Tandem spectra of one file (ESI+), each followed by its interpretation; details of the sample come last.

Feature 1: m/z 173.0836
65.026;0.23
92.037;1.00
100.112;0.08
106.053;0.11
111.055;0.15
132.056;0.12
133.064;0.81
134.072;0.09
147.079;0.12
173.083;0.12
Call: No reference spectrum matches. Formula: undetermined. Low-mass fragments fit 132.056 C7H6N3+. It comes off at 470 s.

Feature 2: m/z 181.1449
97.076;0.49 = C5H9N2+ (loss of C4H8N2)
112.087;0.36 = C5H10N3+ (loss of C4H7N)
113.964;0.95
116.972;0.78
122.071;0.36 = C6H8N3+ (loss of C3H9N)
138.103;0.38 = C7H12N3+ (loss of C2H5N)
139.098;0.51 = C6H11N4+ (loss of C3H6)
139.988;1.00
164.118;0.36 = C9H14N3+ (loss of NH3)
181.145;0.41 = precursor
Call: Composition C9H17N4+; not identified further. A better scan would help confirm this. It comes off at 489 s.

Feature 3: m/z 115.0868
56.050;0.40 = C3H6N+ (loss of C2H5NO)
58.066;0.23 = C3H8N+ (loss of C2H3NO)
70.065;0.49 = C4H8N+ (loss of CH3NO)
72.081;1.00 = C4H10N+ (loss of HNCO)
73.047;0.41
73.076;0.86 = C3H9N2+ (loss of C2H2O)
75.011;0.23
91.057;0.88
97.076;0.82 = C5H9N2+ (loss of H2O)
115.087;0.24 = precursor
Call: Ion C5H11N2O+, likely [M+H]+ of C5H10N2O; structure open. It comes off at 489 s.

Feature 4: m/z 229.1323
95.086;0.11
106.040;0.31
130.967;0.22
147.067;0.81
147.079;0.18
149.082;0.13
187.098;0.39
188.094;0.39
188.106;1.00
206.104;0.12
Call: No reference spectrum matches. Formula: undetermined. Low-mass fragments fit 95.086 C7H11+. It comes off at 497 s.

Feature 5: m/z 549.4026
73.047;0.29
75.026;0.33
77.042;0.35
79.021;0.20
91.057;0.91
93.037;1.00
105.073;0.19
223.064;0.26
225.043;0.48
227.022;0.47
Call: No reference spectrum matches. Formula: undetermined. It comes off at 498 s.

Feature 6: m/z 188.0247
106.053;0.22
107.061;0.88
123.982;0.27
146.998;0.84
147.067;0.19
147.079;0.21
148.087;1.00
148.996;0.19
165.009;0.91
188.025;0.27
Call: Reads as iron adduct ion (FeC5H12N2O2+). It comes off at 502 s.

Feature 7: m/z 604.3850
87.044;0.44 = C4H7O2+
121.065;0.13 = C8H9O+
163.075;0.14 = C10H11O2+
177.128;1.00 = C12H17O+ (*Cc1cc(C)c(O)c(C(C)(C)C)c1)
178.131;0.15
207.102;0.50 = C12H15O3+
208.105;0.07
219.138;0.06 = C14H19O2+ (*C(=O)CCc1cc(C)c(O)c(C(C)(C)C)c1)
263.164;0.46 = C16H23O3+ (*CCOC(=O)CCc1cc(C)c(O)c(C(C)(C)C)c1)
264.168;0.09
Call: [M+NH4]+ of C34H50O8, probably Cc1cc(CCC(=O)OCCOCCOCCOC(=O)CCc2cc(C)c(O)c(C(C)(C)C)c2)cc(C(C)(C)C)c1O. Class: Benzene and substituted derivatives. It comes off at 506 s.
Candidates for C34H50O8 [M+NH4]+, with the chance of each: Cc1cc(CCC(=O)OCCOCCOCCOC(=O)CCc2cc(C)c(O)c(C(C)(C)C)c2)cc(C(C)(C)C)c1O (85%); something else (15%)

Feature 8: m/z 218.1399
95.060;0.33 = C5H7N2+ (loss of C6H9N3)
122.072;0.34 = C6H8N3+ (loss of C5H8N2)
136.087;0.40 = C7H10N3+ (loss of C4H6N2)
137.083;0.58 = C6H9N4+ (loss of C5H7N)
161.082;0.45 = C8H9N4+ (loss of C3H7N)
176.094;0.62 = C8H10N5+ (loss of C3H6)
177.114;0.51
178.109;1.00 = C8H12N5+ (loss of C3H4)
202.109;0.33 = C10H12N5+ (loss of CH4)
218.141;0.37 = precursor
Call: Tentative composition C11H16N5+. This ion alone may not settle the call. It comes off at 537 s.

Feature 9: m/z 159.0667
79.029;0.23 = C4H3N2+ (loss of C4H4N2)
80.037;0.65 = C4H4N2+•
81.045;0.12 = C4H5N2+ (loss of C4H2N2)
93.045;0.18 = C5H5N2+ (loss of C3H2N2)
120.056;0.77 = C6H6N3+ (loss of C2HN)
121.064;1.00
122.071;0.21
123.079;0.12
134.072;0.12
138.067;0.17
Call: Tentative composition C8H7N4+. The call may need more than this one scan. It comes off at 560 s.

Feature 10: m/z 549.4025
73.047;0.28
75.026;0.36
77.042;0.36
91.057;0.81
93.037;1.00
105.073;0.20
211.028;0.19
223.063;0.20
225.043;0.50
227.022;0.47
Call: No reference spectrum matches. Formula: undetermined. It comes off at 571 s.

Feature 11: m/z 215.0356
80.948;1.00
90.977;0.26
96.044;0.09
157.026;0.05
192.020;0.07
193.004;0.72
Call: Reads as iron adduct ion (FeC6H13N3O2+). A better scan would help confirm this. It comes off at 578 s.

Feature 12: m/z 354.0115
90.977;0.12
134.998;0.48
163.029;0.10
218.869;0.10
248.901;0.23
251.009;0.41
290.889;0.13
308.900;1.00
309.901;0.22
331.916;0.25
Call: Reads as inorganic or metal-containing ion. It comes off at 589 s.

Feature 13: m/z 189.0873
56.050;0.12 = C3H6N+ (loss of C4H7NO4)
58.066;0.08 = C3H8N+ (loss of C4H5NO4)
88.953;0.06
102.055;1.00 = C4H8NO2+ (loss of C3H5NO2)
105.963;0.27
125.097;0.11
143.082;0.09 = C6H11N2O2+ (loss of CH2O2)
149.953;0.12
166.988;0.14
189.087;0.15 = precursor
Call: Tentative composition C7H13N2O4+. May be an in-source fragment. It comes off at 628 s.

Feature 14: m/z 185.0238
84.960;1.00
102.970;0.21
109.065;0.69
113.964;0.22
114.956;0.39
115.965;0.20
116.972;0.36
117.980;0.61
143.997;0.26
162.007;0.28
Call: Reads as inorganic or metal-containing ion. It comes off at 664 s.

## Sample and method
Organism: Rattus norvegicus
MS platform: Q Exactive
This injection: time: baseline; sex: female
Study: Nicotine Feeding Response Metabolomics
